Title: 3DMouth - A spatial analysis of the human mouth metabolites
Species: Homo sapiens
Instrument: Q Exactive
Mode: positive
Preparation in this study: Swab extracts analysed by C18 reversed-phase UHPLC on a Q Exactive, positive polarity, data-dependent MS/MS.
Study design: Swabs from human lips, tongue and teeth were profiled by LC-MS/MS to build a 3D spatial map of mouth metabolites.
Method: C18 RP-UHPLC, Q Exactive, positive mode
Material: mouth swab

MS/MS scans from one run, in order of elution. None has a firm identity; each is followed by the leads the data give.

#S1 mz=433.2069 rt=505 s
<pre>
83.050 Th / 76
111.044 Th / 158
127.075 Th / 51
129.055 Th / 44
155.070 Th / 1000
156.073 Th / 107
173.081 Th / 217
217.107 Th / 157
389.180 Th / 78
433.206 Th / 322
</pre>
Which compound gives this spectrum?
Main product ions: 389.180 C18H29O9+, 217.107 C10H17O5+, 173.081 C8H13O4+, 155.070 C8H11O3+, 111.044 C6H7O2+, 83.050 C5H7O+. Tentatively 1,4,7,14,17,20-hexaoxacyclohexacosane-8,13,21,26-tetrone, O=C1CCCCC(=O)OCCOCCOC(=O)CCCCC(=O)OCCOCCO1 (C20H32O10, [M+H]+). Class: Carboxylic acids and derivatives. Confidence 0.67.
Candidates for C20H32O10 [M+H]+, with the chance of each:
1,4,7,14,17,20-hexaoxacyclohexacosane-8,13,21,26-tetrone, O=C1CCCCC(=O)OCCOCCOC(=O)CCCCC(=O)OCCOCCO1 (67%)
none of these (33%)

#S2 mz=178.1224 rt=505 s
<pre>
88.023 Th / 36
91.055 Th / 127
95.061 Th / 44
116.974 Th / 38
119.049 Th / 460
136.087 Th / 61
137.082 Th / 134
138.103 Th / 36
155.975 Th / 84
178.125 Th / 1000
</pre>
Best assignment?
Formula candidates: C11H16NO+ (score 0.14, explains 48%). Precursor loses C3H9N to 119.049. By mass alone: 91.055 C7H7+.

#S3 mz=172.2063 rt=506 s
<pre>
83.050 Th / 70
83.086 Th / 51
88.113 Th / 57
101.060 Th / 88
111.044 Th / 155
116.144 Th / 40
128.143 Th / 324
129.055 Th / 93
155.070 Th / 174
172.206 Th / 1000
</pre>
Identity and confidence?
Best ion formula, uncertain: C11H26N+. A better scan would help confirm this.

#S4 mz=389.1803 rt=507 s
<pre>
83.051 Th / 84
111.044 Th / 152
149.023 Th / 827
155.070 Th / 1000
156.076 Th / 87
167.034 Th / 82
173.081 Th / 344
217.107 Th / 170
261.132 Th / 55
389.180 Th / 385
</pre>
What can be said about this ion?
Tentatively 1,4,7,14,17-pentaoxacyclotricosane-8,13,18,23-tetrone, O=C1CCCCC(=O)OCCOC(=O)CCCCC(=O)OCCOCCO1 (C18H28O9, [M+H]+). Confidence 0.65.
Candidates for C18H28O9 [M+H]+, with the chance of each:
1,4,7,14,17-pentaoxacyclotricosane-8,13,18,23-tetrone, O=C1CCCCC(=O)OCCOC(=O)CCCCC(=O)OCCOCCO1 (65%)
none of these (35%)

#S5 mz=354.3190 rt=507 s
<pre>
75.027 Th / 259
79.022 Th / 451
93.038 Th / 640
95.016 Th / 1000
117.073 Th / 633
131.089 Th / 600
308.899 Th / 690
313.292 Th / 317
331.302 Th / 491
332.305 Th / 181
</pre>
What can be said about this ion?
Not annotated.

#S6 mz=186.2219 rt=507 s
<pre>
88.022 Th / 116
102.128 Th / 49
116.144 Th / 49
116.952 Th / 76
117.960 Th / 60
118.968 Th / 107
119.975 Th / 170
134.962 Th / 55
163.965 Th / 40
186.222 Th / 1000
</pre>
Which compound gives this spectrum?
Best ion formula, uncertain: C12H28N+. A better scan would help confirm this.

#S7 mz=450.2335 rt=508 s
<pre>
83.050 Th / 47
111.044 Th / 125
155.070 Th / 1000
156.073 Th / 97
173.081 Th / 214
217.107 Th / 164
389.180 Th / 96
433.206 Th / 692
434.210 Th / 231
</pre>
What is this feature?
Likely 1,4,7,14,17,20-hexaoxacyclohexacosane-8,13,21,26-tetrone, O=C1CCCCC(=O)OCCOCCOC(=O)CCCCC(=O)OCCOCCO1 (C20H32O10, [M+NH4]+). Class: Carboxylic acids and derivatives. Confidence 0.74.
Candidates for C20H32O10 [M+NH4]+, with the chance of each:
1,4,7,14,17,20-hexaoxacyclohexacosane-8,13,21,26-tetrone, O=C1CCCCC(=O)OCCOCCOC(=O)CCCCC(=O)OCCOCCO1 (74%)
none of these (26%)

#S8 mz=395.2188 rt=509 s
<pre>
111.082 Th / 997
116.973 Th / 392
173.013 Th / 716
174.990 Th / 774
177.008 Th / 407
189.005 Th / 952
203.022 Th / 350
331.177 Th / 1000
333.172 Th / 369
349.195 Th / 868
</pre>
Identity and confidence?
Reads as metal adduct ion. Confidence 0.69.

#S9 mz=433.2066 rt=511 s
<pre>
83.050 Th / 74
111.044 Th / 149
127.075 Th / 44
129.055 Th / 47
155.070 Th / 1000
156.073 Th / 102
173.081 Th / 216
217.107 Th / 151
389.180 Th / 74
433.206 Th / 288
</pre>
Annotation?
Tentatively 1,4,7,14,17,20-hexaoxacyclohexacosane-8,13,21,26-tetrone, O=C1CCCCC(=O)OCCOCCOC(=O)CCCCC(=O)OCCOCCO1 (C20H32O10, [M+H]+). Class: Carboxylic acids and derivatives. Confidence 0.67.
Candidates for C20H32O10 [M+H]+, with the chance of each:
1,4,7,14,17,20-hexaoxacyclohexacosane-8,13,21,26-tetrone, O=C1CCCCC(=O)OCCOCCOC(=O)CCCCC(=O)OCCOCCO1 (67%)
none of these (33%)

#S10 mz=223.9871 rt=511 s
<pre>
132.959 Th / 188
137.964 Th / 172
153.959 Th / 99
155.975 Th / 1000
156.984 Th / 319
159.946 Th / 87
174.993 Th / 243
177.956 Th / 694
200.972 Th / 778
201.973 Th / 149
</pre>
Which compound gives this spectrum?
Reads as inorganic or metal-containing ion. Confidence 0.80.

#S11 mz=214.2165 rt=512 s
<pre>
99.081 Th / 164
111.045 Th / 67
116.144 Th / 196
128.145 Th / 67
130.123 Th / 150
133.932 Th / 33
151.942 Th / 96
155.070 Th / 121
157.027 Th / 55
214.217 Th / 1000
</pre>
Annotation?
Likely formula C13H27NO ([M+H]+, ion C13H28NO+). A better scan would help confirm this. Confidence 0.91.

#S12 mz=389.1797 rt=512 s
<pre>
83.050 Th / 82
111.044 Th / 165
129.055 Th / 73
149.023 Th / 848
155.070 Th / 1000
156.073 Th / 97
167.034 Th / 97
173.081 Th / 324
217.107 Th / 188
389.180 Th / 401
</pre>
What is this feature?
Fragment formulas: 173.081 C8H13O4+, 155.070 C8H11O3+, 149.023 C8H5O3+. Tentatively 1,4,7,14,17-pentaoxacyclotricosane-8,13,18,23-tetrone, O=C1CCCCC(=O)OCCOC(=O)CCCCC(=O)OCCOCCO1 (C18H28O9, [M+H]+). Confidence 0.65.
Candidates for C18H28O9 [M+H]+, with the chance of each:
1,4,7,14,17-pentaoxacyclotricosane-8,13,18,23-tetrone, O=C1CCCCC(=O)OCCOC(=O)CCCCC(=O)OCCOCCO1 (65%)
none of these (35%)

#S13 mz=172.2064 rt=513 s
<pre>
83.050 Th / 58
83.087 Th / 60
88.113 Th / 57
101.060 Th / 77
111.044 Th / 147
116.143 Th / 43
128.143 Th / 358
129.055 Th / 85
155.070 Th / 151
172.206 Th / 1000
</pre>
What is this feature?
Likely formula C11H25N ([M+H]+, ion C11H26N+). Class: Organonitrogen compounds. A better scan would help confirm this. Confidence 0.78.

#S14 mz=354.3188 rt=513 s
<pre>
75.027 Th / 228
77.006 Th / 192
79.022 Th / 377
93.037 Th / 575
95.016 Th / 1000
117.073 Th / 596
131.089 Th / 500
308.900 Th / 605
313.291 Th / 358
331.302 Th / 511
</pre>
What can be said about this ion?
No confident match or formula.

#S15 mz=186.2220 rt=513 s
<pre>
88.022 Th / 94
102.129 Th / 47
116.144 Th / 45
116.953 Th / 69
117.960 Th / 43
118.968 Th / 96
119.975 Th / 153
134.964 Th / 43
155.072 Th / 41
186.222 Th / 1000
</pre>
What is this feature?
Best ion formula, uncertain: C12H28N+. A better scan would help confirm this.

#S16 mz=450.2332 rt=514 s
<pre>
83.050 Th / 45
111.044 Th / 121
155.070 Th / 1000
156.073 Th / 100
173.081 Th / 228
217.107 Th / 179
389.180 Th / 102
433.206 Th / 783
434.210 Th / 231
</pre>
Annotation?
Likely 1,4,7,14,17,20-hexaoxacyclohexacosane-8,13,21,26-tetrone, O=C1CCCCC(=O)OCCOCCOC(=O)CCCCC(=O)OCCOCCO1 (C20H32O10, [M+NH4]+). Class: Carboxylic acids and derivatives. Confidence 0.74.
Candidates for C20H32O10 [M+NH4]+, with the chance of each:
1,4,7,14,17,20-hexaoxacyclohexacosane-8,13,21,26-tetrone, O=C1CCCCC(=O)OCCOCCOC(=O)CCCCC(=O)OCCOCCO1 (74%)
none of these (26%)

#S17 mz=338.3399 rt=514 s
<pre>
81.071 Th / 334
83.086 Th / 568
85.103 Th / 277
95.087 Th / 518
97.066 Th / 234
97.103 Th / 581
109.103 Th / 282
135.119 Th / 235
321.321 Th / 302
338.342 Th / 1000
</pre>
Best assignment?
Likely formula C22H43NO ([M+H]+, ion C22H44NO+). Class: Fatty Acyls. Confidence 0.95.

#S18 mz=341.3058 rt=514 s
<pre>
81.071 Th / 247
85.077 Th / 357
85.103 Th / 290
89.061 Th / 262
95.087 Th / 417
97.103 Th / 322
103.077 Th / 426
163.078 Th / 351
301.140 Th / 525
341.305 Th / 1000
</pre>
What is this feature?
Best ion formula, uncertain: C21H41O3+. A better scan would help confirm this. Confidence 0.82.

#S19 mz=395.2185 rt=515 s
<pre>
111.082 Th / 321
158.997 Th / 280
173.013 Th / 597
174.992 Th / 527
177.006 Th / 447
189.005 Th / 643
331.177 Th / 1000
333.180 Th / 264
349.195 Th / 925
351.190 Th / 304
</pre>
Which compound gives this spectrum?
By mass alone: 111.082 C7H11O+.

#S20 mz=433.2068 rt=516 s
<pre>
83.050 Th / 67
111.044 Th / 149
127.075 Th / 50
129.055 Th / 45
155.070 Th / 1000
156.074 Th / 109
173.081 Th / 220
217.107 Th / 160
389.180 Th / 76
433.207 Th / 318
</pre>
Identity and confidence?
Tentatively 1,4,7,14,17,20-hexaoxacyclohexacosane-8,13,21,26-tetrone, O=C1CCCCC(=O)OCCOCCOC(=O)CCCCC(=O)OCCOCCO1 (C20H32O10, [M+H]+). Class: Carboxylic acids and derivatives. Confidence 0.67.
Candidates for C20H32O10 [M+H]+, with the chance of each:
1,4,7,14,17,20-hexaoxacyclohexacosane-8,13,21,26-tetrone, O=C1CCCCC(=O)OCCOCCOC(=O)CCCCC(=O)OCCOCCO1 (67%)
none of these (33%)

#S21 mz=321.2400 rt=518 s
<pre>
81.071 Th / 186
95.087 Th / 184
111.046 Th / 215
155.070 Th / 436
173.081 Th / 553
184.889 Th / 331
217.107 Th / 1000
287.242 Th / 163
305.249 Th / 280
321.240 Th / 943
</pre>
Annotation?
Best ion formula, uncertain: C18H34NaO3+. A better scan would help confirm this.

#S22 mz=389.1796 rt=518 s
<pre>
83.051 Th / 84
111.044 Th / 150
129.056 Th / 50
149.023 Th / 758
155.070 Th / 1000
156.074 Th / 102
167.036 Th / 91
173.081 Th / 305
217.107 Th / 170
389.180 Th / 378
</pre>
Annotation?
Tentatively 1,4,7,14,17-pentaoxacyclotricosane-8,13,18,23-tetrone, O=C1CCCCC(=O)OCCOC(=O)CCCCC(=O)OCCOCCO1 (C18H28O9, [M+H]+). Confidence 0.65.
Candidates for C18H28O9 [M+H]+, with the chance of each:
1,4,7,14,17-pentaoxacyclotricosane-8,13,18,23-tetrone, O=C1CCCCC(=O)OCCOC(=O)CCCCC(=O)OCCOCCO1 (65%)
none of these (35%)

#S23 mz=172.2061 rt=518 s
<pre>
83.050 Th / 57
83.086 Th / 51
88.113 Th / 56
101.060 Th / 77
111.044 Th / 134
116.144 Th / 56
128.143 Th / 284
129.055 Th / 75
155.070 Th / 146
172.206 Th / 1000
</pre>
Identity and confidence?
Best ion formula, uncertain: C11H26N+. A better scan would help confirm this.

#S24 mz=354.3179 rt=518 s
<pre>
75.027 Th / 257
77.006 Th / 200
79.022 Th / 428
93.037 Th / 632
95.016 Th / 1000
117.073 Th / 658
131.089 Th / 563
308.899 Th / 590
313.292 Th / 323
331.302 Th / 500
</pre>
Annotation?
No annotation.

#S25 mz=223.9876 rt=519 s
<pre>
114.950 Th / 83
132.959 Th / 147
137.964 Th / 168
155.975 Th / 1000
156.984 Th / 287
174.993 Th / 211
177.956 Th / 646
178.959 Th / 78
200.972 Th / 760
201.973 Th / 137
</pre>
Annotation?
Reads as inorganic or metal-containing ion. Confidence 0.80.

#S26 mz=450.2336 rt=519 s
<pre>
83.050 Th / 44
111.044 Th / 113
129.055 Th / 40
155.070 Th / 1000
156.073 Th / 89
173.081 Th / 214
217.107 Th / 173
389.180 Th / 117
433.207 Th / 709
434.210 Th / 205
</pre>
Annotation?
Likely 1,4,7,14,17,20-hexaoxacyclohexacosane-8,13,21,26-tetrone, O=C1CCCCC(=O)OCCOCCOC(=O)CCCCC(=O)OCCOCCO1 (C20H32O10, [M+NH4]+). Class: Carboxylic acids and derivatives. Confidence 0.74.
Candidates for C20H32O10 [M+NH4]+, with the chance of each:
1,4,7,14,17,20-hexaoxacyclohexacosane-8,13,21,26-tetrone, O=C1CCCCC(=O)OCCOCCOC(=O)CCCCC(=O)OCCOCCO1 (74%)
none of these (26%)

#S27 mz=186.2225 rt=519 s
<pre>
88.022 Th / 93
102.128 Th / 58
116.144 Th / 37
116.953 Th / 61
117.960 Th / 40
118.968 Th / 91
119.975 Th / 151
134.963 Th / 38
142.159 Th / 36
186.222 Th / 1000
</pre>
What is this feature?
Best ion formula, uncertain: C12H28N+. A better scan would help confirm this.

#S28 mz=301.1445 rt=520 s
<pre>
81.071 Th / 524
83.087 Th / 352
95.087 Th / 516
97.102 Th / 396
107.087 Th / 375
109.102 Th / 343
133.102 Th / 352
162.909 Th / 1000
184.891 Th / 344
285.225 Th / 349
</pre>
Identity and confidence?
Best ion formula, uncertain: C18H21O4+. A better scan would help confirm this. Confidence 0.66.

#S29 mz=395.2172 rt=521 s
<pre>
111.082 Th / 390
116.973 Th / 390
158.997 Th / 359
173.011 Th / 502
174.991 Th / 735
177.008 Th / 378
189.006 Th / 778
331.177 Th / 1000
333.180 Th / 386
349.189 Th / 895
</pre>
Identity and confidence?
By mass alone: 111.082 C7H11O+.

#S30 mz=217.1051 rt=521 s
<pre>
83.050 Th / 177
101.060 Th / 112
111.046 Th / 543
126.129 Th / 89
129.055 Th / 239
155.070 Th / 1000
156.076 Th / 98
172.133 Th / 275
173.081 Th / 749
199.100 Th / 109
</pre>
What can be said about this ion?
Tentatively Lactone G (AA-DEG), O=C1CCCCC(=O)OCCOCCO1 (C10H16O5, [M+H]+). Confidence 0.62.
Candidates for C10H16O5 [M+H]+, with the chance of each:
Lactone G (AA-DEG), O=C1CCCCC(=O)OCCOCCO1 (62%)
none of these (38%)

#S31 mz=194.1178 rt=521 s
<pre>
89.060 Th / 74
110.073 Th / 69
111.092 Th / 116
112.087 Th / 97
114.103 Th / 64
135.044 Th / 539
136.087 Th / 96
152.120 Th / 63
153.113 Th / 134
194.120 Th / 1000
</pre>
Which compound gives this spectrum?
Formula candidates: C11H16NO2+ (score 0.29, explains 45%). Precursor loses C3H9N to 135.044. By mass alone: 89.060 C4H9O2+.

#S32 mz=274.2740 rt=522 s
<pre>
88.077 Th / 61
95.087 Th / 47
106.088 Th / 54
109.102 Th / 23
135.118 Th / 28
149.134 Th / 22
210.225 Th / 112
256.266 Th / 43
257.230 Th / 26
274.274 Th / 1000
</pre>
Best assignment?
Best ion formula, uncertain: C16H36NO2+. A better scan would help confirm this. Confidence 0.84.
Candidates, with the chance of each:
Palmitic acid, CCCCCCCCCCCCCCCC(=O)O as [M+NH4]+ (19%)
Lauryldiethanolamine, CCCCCCCCCCCCN(CCO)CCO as [M+H]+ (3%)
none of these (78%)

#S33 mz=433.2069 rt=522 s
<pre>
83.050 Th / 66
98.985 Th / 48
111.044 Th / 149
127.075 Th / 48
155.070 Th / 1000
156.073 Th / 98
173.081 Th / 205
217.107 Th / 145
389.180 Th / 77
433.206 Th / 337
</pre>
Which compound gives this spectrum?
Tentatively 1,4,7,14,17,20-hexaoxacyclohexacosane-8,13,21,26-tetrone, O=C1CCCCC(=O)OCCOCCOC(=O)CCCCC(=O)OCCOCCO1 (C20H32O10, [M+H]+). Class: Carboxylic acids and derivatives. Confidence 0.67.
Candidates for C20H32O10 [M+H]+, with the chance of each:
1,4,7,14,17,20-hexaoxacyclohexacosane-8,13,21,26-tetrone, O=C1CCCCC(=O)OCCOCCOC(=O)CCCCC(=O)OCCOCCO1 (67%)
none of these (33%)

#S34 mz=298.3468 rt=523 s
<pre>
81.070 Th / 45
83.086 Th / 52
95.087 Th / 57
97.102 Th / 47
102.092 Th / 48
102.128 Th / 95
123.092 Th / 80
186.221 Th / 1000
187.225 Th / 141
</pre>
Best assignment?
Formula candidates: C20H44N+ (score 0.60, explains 64%). By mass alone: 102.128 C6H16N+, 95.087 C7H11+, 83.086 C6H11+.
